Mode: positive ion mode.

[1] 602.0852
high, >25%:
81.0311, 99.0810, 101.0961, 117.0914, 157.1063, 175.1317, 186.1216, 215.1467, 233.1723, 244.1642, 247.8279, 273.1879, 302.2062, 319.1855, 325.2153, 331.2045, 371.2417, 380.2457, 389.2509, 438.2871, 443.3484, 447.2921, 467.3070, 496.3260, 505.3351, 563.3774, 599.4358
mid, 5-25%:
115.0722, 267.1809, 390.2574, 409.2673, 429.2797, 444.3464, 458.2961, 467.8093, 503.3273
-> Low-mass fragments fit 117.0914 C6H13O2+, 101.0961 C6H13O+, 99.0810 C6H11O+. RT 9.3 min.

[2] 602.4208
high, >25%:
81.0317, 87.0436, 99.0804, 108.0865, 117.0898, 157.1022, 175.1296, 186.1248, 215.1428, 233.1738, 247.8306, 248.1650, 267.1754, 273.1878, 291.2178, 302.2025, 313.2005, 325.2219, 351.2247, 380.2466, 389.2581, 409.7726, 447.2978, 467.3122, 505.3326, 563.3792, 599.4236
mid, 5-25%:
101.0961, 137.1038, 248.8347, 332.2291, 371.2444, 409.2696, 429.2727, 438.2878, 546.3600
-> Mass differences fit C4H8 to 546.3600. Low-mass fragments fit 101.0961 C6H13O+, 99.0804 C6H11O+, 87.0436 C4H7O2+. RT 9.4 min.

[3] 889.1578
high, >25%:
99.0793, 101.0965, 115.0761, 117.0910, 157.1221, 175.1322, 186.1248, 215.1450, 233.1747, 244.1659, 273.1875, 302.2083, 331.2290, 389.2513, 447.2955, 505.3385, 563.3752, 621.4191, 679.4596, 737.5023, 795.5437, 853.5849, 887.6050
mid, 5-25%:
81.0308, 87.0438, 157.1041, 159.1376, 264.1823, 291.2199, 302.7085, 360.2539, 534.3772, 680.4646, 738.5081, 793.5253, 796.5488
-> Low-mass fragments fit 117.0910 C6H13O2+, 101.0965 C6H13O+, 87.0438 C4H7O2+. RT 9.4 min.

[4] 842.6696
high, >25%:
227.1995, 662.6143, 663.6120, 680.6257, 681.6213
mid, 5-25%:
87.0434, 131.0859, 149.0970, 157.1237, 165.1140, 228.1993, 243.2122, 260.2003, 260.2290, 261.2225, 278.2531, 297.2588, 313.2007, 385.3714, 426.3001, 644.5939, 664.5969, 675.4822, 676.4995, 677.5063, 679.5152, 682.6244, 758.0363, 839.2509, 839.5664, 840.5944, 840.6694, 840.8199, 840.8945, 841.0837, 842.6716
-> Tentative composition C48H92NO10+. RT 9.4 min.

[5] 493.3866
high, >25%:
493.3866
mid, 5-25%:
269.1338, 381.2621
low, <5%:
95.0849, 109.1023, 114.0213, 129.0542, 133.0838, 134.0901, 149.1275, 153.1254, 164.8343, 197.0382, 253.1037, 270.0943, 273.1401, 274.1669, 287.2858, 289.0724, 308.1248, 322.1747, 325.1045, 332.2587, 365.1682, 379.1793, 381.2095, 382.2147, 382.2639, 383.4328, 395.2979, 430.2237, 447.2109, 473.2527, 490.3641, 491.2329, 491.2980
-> Tentative composition C28H54NaO5+. A better scan would help confirm this. RT 9.5 min.

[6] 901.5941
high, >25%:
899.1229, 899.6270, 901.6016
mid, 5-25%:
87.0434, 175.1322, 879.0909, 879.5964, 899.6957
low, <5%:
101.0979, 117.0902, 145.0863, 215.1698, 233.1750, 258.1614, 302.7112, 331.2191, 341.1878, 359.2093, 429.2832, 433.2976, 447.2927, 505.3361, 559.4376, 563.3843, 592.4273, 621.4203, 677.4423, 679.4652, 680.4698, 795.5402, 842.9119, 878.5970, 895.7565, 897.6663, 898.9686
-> Low-mass fragments fit 145.0863 C7H13O3+, 87.0434 C4H7O2+. RT 9.5 min.

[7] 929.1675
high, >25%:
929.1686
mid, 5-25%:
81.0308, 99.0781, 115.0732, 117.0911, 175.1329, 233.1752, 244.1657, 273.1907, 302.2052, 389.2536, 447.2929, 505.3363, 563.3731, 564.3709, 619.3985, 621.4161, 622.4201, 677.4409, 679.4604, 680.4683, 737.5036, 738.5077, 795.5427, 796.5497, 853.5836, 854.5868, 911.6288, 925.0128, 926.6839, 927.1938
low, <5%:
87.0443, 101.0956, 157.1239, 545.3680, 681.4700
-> Low-mass fragments fit 117.0911 C6H13O2+, 87.0443 C4H7O2+. RT 9.5 min.

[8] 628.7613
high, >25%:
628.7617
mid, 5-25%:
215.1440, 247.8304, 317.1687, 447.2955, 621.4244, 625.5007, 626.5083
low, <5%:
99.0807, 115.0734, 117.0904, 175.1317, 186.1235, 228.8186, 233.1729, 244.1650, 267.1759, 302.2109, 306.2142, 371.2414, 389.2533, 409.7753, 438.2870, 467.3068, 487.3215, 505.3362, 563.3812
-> Reads as inorganic or metal-containing ion. A better scan would help confirm this. RT 9.5 min.

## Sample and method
Source: Homo sapiens
MS platform: maXis
Material: feces
Dataset: Danone fermentation study
Keywords: fecal, fermentation, fermented foods
